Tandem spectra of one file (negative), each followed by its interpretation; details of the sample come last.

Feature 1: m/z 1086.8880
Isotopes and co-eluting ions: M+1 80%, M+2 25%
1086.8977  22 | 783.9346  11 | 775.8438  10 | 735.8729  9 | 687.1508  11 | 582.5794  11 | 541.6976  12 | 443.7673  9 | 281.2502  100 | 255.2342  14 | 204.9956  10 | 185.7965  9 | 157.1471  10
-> Likely the lipid PC 58:5 (C66H122NO8P, [M-H]-). A better scan would help confirm this. Eluted at 17.8 min. Energy setting: 25.
Peaks:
  255.2342 C16H31O2-
  281.2502 C18H33O2-
  1086.8977 C66H121NO8P- precursor

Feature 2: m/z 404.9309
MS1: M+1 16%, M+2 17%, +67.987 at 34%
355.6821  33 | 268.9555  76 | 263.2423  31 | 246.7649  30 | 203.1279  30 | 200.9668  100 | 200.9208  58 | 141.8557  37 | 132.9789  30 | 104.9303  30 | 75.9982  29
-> Reads as inorganic or metal-containing ion. Eluted at 17.8 min. Energy setting: 25.

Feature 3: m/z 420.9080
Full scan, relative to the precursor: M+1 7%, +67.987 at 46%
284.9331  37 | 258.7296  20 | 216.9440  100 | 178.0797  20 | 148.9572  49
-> Reads as inorganic or metal-containing ion. Eluted at 17.8 min. Energy setting: 25.

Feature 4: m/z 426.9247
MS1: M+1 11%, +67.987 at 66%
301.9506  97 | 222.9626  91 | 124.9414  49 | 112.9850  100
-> Reads as inorganic or metal-containing ion. Eluted at 17.8 min. Energy setting: 25.

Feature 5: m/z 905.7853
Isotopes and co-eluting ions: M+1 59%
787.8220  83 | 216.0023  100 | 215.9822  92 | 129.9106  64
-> Tentative composition C56H105O8-. Some main peaks are unassigned, so the spectrum may be mixed. Eluted at 17.8 min. Energy setting: 25.

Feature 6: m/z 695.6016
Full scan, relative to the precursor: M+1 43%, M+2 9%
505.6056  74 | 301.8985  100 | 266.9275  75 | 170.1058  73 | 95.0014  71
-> Tentative composition C46H79O4-. A better scan would help confirm this. Some main peaks are unassigned, so the spectrum may be mixed. Eluted at 17.8 min. Energy setting: 25.

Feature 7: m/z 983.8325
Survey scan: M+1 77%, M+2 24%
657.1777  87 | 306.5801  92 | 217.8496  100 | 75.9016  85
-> Tentative composition C62H111O8-. Some main peaks are unassigned, so the spectrum may be mixed. Eluted at 17.8 min. Energy setting: 25.

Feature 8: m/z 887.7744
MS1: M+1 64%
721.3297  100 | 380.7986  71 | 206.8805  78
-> Tentative composition C56H103O7-. Some main peaks are unassigned, so the spectrum may be mixed. Eluted at 17.9 min. Energy setting: 25.

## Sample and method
Species: Homo sapiens
Acquired on: ABI Sciex 6600 TripleTOF
Study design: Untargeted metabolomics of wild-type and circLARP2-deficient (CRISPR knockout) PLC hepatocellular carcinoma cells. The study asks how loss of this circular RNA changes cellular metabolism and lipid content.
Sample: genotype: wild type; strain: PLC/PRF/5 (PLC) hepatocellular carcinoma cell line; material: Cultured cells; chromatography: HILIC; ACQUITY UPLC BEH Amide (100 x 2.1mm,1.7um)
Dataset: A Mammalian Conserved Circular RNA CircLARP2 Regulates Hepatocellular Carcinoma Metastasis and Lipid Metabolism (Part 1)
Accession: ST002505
